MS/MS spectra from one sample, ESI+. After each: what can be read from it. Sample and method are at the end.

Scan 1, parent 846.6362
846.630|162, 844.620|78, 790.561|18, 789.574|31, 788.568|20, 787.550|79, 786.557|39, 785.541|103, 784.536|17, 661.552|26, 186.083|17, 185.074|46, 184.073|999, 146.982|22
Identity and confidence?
A weak lead: PC O-42:7, C50H88NO7P, [M+H]+. This scan alone may not settle the call. (p = 0.69). Retention time: 680 s.
Fragment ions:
- 184.073: C5H15NO4P+
- 846.630: precursor

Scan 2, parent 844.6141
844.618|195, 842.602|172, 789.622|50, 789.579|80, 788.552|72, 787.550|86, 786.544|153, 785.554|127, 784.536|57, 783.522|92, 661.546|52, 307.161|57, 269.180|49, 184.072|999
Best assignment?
Best ion formula, uncertain: C48H88NNaO7P+. Another ion of the same compound would help confirm this. (p = 0.80). Retention time: 738 s.
Fragment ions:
- 788.552: C44H80NNaO7P+ loss of C4H8
- 789.579: C47H82O7P+ loss of CH6NNa
- 844.618: precursor

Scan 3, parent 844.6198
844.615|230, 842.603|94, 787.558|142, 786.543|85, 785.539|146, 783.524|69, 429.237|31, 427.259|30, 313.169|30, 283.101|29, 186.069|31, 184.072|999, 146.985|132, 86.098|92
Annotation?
Best ion formula, uncertain: C48H88NNaO7P+. (p = 0.52). Retention time: 731 s.
Fragment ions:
- 787.558: C45H81NaO7P+ loss of C3H7N
- 844.615: precursor

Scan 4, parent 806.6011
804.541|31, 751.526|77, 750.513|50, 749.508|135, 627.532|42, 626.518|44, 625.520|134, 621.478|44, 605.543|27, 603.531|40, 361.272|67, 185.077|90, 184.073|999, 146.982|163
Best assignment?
Best ion formula, uncertain: C47H85NO7P+. This scan alone may not settle the call. (p = 0.70). Retention time: 635 s.
Fragment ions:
- 184.073: C5H15NO4P+
- 361.272: C23H37O3+
- 627.532: C41H71O4+

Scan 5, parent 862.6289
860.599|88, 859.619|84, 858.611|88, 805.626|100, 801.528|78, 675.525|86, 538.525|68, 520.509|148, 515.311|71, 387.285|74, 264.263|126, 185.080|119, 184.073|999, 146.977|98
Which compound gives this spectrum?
Likely formula C50H88NO8P ([M+H]+, ion C50H89NO8P+). Class: Glycerophospholipids. (p = 0.75). Retention time: 671 s.
Fragment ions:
- 184.073: C5H15NO4P+
- 185.080: C9H13O4+
- 515.311: C27H48O7P+
- 520.509: C34H66NO2+

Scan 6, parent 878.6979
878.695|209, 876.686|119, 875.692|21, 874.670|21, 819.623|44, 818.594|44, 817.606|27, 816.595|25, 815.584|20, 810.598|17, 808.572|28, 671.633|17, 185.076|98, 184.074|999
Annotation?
Likely formula C52H96NO7P ([M+H]+, ion C52H97NO7P+). Class: Glycerophospholipids. This scan alone may not settle the call. (p = 0.92). Retention time: 681 s.
Fragment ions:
- 184.074: C5H15NO4P+
- 819.623: C49H88O7P+ loss of C3H9N
- 878.695: precursor

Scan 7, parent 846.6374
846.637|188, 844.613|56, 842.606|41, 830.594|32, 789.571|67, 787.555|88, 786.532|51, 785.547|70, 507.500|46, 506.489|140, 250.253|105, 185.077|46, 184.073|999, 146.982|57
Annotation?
Likely formula C50H88NO7P ([M+H]+, ion C50H89NO7P+). This scan alone may not settle the call. (p = 0.73). Retention time: 642 s.
Fragment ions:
- 184.073: C5H15NO4P+
- 250.253: C17H32N+
- 846.637: precursor

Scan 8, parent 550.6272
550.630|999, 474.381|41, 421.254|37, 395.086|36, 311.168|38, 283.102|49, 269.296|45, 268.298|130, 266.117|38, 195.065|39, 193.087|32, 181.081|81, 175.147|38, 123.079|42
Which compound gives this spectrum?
Best ion formula, uncertain: C38H80N+. Retention time: 723 s.

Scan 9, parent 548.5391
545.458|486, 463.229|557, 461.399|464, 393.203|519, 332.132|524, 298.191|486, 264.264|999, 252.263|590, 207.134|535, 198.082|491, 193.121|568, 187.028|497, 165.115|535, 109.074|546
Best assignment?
Best ion formula, uncertain: C36H70NO2+. Some main peaks are unassigned, so the spectrum may be mixed. Retention time: 686 s.

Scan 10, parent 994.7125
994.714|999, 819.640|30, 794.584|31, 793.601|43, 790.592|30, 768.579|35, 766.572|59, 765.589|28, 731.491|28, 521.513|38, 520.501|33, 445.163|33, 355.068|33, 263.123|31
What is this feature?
Best ion formula, uncertain: C54H101NNaO13+. Another ion of the same compound would help confirm this. (p = 0.82). Retention time: 734 s.
Fragment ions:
- 768.579: C40H82NO12+
- 790.592: C45H83NaO9+•
- 793.601: C43H85O12+
- 994.714: precursor

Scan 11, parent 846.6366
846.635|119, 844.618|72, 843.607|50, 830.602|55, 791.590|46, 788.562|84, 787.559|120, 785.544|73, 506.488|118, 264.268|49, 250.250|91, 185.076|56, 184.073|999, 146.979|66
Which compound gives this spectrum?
A weak lead: PC O-42:7, C50H88NO7P, [M+H]+. This scan alone may not settle the call. (p = 0.69). Retention time: 644 s.
Fragment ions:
- 184.073: C5H15NO4P+
- 264.268: C18H34N+
- 787.559: C47H80O7P+ loss of C3H9N
- 791.590: C47H84O7P+ loss of C3H5N
- 830.602: C49H85NO7P+ loss of CH4
- 846.635: precursor

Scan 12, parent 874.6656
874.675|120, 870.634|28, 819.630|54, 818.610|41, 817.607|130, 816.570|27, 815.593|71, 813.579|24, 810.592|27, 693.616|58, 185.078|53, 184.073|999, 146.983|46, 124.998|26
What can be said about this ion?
Probably PC O-44:7, C52H92NO7P, as [M+H]+. This scan alone may not settle the call. (p = 0.73). Retention time: 649 s.
Fragment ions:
- 146.983: C4H4O4P+
- 184.073: C5H15NO4P+
- 815.593: C49H84O7P+ loss of C3H9N
- 817.607: C49H86O7P+ loss of C3H7N
- 874.675: precursor

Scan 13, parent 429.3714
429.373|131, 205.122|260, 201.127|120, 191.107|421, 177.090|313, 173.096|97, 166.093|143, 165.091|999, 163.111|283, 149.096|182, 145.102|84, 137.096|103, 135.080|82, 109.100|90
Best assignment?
Ion formula C29H49O2+; adduct and structure open. This scan alone may not settle the call. (p = 0.97). Retention time: 650 s.
Fragment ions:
- 109.100: C8H13+
- 135.080: C9H11O+
- 137.096: C9H13O+
- 149.096: C10H13O+
- 163.111: C11H15O+
- 165.091: C10H13O2+
- 173.096: C12H13O+
- 177.090: C11H13O2+
- 201.127: C14H17O+
- 205.122: C13H17O2+
- 429.373: precursor

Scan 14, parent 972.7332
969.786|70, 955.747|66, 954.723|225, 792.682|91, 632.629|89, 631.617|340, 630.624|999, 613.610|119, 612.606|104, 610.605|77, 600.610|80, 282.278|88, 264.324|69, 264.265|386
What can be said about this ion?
Ion formula C54H102NO13+; adduct and structure open. This scan alone may not settle the call. Retention time: 694 s.

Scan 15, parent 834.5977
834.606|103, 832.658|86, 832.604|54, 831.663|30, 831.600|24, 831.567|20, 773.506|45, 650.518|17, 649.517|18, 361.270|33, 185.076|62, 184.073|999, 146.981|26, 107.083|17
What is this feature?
Likely formula C48H84NO8P ([M+H]+, ion C48H85NO8P+). Class: Glycerophospholipids. This scan alone may not settle the call. (p = 0.91). Retention time: 716 s.
Fragment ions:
- 184.073: C5H15NO4P+
- 834.606: precursor

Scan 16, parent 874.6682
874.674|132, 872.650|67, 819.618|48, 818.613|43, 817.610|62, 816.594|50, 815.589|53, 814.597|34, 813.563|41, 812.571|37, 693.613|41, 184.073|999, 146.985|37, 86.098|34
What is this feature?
A weak lead: PC O-44:7, C52H92NO7P, [M+H]+. This scan alone may not settle the call. (p = 0.69). Retention time: 682 s.
Fragment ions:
- 184.073: C5H15NO4P+
- 693.613: C40H86O6P+
- 817.610: C49H86O7P+ loss of C3H7N
- 874.674: precursor

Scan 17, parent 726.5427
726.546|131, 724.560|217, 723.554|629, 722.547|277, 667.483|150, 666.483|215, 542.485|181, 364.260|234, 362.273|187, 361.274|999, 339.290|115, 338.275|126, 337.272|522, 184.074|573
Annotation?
Best ion formula, uncertain: C41H77NO7P+. Class: Glycerophospholipids. (p = 0.78). Retention time: 689 s.
Fragment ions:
- 184.074: C12H10NO+
- 337.272: C21H37O3+
- 339.290: C21H39O3+
- 361.274: C23H37O3+
- 364.260: C18H39NO4P+
- 666.483: C38H69NO6P+ loss of C3H8O
- 726.546: precursor

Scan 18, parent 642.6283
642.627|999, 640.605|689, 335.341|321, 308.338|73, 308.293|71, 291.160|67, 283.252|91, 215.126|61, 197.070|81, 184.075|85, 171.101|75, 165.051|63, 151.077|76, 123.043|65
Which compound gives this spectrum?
Best ion formula, uncertain: C42H80N3O+. Retention time: 679 s.

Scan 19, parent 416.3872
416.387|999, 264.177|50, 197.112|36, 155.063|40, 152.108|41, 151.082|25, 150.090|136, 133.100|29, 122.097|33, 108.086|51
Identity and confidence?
Best ion formula, uncertain: C28H50NO+. Retention time: 638 s.

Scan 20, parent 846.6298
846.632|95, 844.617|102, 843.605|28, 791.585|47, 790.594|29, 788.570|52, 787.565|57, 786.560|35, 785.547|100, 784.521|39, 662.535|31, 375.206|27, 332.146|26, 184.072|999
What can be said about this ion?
Best ion formula, uncertain: C48H90NNaO7P+. This scan alone may not settle the call. (p = 0.69). Retention time: 736 s.
Fragment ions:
- 184.072: C9H12O4+•
- 846.632: precursor

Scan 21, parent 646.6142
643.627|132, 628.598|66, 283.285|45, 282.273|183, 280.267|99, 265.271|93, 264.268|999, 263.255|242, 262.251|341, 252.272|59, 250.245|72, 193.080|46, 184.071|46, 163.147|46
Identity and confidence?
Best ion formula, uncertain: C42H80NO3+. Class: Sphingolipids. (p = 0.83). Retention time: 692 s.
Fragment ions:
- 163.147: C12H19+
- 262.251: C18H32N+
- 264.268: C18H34N+

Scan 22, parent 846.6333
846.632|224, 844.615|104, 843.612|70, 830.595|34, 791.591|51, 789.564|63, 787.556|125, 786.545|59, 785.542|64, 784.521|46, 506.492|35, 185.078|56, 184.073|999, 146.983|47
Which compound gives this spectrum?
A weak lead: PC O-42:7, C50H88NO7P, [M+H]+. This scan alone may not settle the call. (p = 0.69). Retention time: 649 s.
Fragment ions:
- 146.983: C4H4O4P+
- 184.073: C5H15NO4P+
- 791.591: C47H84O7P+ loss of C3H5N
- 846.632: precursor

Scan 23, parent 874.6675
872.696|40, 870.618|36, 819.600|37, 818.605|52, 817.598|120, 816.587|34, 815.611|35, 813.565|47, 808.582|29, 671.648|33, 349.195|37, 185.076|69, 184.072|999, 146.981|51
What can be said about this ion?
A weak lead: PC O-44:7, C52H92NO7P, [M+H]+. This scan alone may not settle the call. (p = 0.69). Retention time: 727 s.
Fragment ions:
- 184.072: C5H15NO4P+
- 817.598: C48H84NO7P+•
- 818.605: C48H85NO7P+ loss of C4H8

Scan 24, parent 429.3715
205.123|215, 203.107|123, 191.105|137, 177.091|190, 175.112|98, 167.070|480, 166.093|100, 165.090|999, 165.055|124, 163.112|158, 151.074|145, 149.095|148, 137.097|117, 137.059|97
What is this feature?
Best ion formula, uncertain: C29H49O2+. (p = 0.58). Retention time: 661 s.
Candidates, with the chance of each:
- Cc1c(C)c2c(c(C)c1O)C=CC(C)(CCCC(C)CCCC(C)CCCC(C)C)O2 as [M+H]+ 0.30
- Tocopherylquinone, CC1=C(C)C(=O)C(CCC(C)(O)CCCC(C)CCCC(C)CCCC(C)C)=C(C)C1=O as [M+H-H2O]+ 0.07
- not listed 0.63
Fragment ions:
- 137.059: C8H9O2+
- 149.095: C10H13O+
- 151.074: C9H11O2+
- 163.112: C11H15O+
- 165.090: C10H13O2+
- 175.112: C12H15O+
- 177.091: C11H13O2+
- 191.105: C12H15O2+
- 203.107: C13H15O2+
- 205.123: C13H17O2+

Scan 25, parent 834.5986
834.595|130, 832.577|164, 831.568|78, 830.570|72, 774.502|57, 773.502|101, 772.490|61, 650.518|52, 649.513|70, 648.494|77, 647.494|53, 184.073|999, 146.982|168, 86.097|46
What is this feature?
Probably PC 40:6, C48H84NO8P, as [M+H]+. This scan alone may not settle the call. (p = 0.79). Retention time: 678 s.
Fragment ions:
- 86.097: C5H12N+
- 184.073: C5H15NO4P+
- 648.494: C35H71NO7P+
- 649.513: C36H74O7P+
- 834.595: precursor

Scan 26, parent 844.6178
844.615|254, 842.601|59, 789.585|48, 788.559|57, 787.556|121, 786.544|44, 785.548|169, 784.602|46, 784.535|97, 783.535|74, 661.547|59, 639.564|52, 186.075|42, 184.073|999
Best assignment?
Best ion formula, uncertain: C48H88NNaO7P+. (p = 0.52). Retention time: 730 s.
Fragment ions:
- 787.556: C45H81NaO7P+ loss of C3H7N
- 844.615: precursor

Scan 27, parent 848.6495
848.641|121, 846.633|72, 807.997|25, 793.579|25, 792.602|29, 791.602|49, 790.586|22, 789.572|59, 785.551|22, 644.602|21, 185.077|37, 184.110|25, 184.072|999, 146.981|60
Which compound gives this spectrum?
Likely formula C50H90NO7P ([M+H]+, ion C50H91NO7P+). This scan alone may not settle the call. (p = 0.93). Retention time: 738 s.
Fragment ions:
- 184.072: C5H15NO4P+
- 848.641: precursor

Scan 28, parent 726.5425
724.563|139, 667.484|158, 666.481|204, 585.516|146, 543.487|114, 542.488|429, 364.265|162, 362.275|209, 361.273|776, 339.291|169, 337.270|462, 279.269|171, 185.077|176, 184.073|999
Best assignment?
Best ion formula, uncertain: C41H77NO7P+. Class: Glycerophospholipids. (p = 0.79). Retention time: 721 s.
Fragment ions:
- 184.073: C5H15NO4P+
- 339.291: C24H37N+•
- 361.273: C23H37O3+
- 543.487: C33H68O3P+
- 666.481: C38H69NO6P+ loss of C3H8O

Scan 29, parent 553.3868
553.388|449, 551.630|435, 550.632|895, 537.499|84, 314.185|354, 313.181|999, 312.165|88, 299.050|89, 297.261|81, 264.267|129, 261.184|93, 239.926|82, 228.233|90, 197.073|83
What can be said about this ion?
Best ion formula, uncertain: C30H58NaO5S+. Some main peaks are unassigned, so the spectrum may be mixed. Retention time: 657 s.

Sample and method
Source: Homo sapiens
Mass spectrometer: maXis
This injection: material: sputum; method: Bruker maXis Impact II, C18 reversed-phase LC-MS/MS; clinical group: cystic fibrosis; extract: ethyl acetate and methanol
Data set: Longitudinal CF Sputum Samples
Accession: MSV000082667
